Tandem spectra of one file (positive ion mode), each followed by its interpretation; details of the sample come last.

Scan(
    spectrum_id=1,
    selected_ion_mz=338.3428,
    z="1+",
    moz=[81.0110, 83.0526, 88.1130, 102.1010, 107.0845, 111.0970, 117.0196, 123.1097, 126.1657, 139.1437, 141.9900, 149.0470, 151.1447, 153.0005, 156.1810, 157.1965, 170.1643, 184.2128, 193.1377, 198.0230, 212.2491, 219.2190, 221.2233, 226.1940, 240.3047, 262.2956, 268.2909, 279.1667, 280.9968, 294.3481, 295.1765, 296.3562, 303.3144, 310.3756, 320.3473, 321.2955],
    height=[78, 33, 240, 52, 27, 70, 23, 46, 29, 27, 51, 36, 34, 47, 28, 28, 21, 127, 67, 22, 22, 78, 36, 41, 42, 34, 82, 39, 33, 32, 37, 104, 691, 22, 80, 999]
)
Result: Tentative composition C22H44NO+. This scan alone may not settle the call. Some main peaks are unassigned, so the spectrum may be mixed. It comes off at 11.5 min.

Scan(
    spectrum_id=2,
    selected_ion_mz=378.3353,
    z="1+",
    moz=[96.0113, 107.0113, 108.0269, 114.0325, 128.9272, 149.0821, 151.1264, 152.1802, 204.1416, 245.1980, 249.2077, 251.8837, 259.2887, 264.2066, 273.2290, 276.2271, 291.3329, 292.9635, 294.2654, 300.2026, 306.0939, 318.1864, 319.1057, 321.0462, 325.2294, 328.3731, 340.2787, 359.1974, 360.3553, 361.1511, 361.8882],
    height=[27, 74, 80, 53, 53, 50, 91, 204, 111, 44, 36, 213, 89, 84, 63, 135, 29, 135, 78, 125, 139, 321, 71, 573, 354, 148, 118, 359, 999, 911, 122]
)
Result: Ion formula C22H45NNaO2+; adduct and structure open. This ion alone may not settle the call. Some main peaks are unassigned, so the spectrum may be mixed. It comes off at 11.5 min.

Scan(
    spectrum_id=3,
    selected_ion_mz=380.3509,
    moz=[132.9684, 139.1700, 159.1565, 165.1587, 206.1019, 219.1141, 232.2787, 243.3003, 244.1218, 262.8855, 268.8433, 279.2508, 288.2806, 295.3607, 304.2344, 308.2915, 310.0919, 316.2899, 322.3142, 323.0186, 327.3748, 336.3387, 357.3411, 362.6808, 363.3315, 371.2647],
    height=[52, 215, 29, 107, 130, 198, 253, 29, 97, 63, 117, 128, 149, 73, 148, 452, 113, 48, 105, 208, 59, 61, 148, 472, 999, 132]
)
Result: Tentative composition C22H47NNaO2+. This ion alone may not settle the call. Some main peaks are unassigned, so the spectrum may be mixed. It comes off at 11.5 min.

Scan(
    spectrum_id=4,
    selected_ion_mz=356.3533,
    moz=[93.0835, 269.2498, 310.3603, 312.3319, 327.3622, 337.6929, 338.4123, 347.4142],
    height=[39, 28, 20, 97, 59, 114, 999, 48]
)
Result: Tentative composition C22H46NO2+. Some main peaks are unassigned, so the spectrum may be mixed. It comes off at 11.6 min.

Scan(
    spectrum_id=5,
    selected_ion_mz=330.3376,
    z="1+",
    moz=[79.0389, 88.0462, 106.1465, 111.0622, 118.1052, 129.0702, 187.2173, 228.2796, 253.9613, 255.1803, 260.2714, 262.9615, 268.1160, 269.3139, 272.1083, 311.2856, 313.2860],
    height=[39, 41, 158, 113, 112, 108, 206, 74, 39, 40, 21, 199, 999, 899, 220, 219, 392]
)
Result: Tentative composition C20H44NO2+. Some main peaks are unassigned, so the spectrum may be mixed. It comes off at 11.6 min.

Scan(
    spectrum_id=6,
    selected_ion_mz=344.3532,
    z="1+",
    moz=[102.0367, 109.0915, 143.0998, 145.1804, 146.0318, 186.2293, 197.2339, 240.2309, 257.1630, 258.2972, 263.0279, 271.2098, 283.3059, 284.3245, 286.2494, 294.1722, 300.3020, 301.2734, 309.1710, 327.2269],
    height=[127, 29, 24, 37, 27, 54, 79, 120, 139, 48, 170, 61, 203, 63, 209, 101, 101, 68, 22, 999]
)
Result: Tentative composition C21H46NO2+. Some main peaks are unassigned, so the spectrum may be mixed. It comes off at 11.6 min.

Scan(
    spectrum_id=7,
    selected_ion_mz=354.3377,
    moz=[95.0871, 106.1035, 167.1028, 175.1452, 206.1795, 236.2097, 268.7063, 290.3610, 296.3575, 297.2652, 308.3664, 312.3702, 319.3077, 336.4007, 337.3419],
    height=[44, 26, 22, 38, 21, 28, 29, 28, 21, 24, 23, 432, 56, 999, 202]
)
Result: Tentative composition C22H44NO2+. This scan alone may not settle the call. Some main peaks are unassigned, so the spectrum may be mixed. It comes off at 11.6 min.

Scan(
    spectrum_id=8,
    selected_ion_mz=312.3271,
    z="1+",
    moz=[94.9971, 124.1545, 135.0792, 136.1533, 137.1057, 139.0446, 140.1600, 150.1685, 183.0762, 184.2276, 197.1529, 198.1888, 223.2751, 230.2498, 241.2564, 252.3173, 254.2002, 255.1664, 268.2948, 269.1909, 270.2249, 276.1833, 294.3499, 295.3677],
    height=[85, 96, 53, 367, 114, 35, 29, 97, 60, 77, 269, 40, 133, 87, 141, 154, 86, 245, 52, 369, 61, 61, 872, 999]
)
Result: Tentative composition C20H42NO+. This scan alone may not settle the call. Some main peaks are unassigned, so the spectrum may be mixed. It comes off at 11.6 min.

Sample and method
Organism or sample type: Homo sapiens
MS platform: LTQ Orbitrap Velos
Treatment: viral protein ORF3a plasmid
Time: 48 h
Strain: HEK293T
Material: cells
Project: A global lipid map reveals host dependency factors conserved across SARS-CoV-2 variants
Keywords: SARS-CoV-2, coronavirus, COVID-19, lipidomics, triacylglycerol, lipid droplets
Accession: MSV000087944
